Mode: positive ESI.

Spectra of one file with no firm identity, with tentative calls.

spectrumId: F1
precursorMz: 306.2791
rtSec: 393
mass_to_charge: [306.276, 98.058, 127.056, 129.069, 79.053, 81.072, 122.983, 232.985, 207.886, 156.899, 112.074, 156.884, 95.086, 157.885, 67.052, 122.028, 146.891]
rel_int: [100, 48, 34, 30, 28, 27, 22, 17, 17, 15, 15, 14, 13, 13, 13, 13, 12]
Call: By mass alone: 95.086 C7H11+.

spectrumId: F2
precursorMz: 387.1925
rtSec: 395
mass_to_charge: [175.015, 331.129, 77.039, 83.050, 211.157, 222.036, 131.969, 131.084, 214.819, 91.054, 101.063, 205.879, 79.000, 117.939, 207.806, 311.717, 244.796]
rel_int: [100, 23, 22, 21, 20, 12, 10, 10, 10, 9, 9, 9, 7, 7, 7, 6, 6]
annotation: [null, "C17H19N2O5+ (loss of C4H8)", "C6H5+", "C5H7O+", null, null, null, null, null, "C7H7+", null, null, null, null, null, null, null]
Call: Best ion formula, uncertain: C21H27N2O5+.

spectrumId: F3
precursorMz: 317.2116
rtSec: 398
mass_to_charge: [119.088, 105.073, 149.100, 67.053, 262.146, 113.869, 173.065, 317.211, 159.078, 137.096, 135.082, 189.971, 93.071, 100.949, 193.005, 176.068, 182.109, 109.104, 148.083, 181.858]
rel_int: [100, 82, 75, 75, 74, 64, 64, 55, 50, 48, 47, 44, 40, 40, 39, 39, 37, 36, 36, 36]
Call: Best ion formula, uncertain: C20H29O3+. Much of the strong signal is not assigned to this ion.
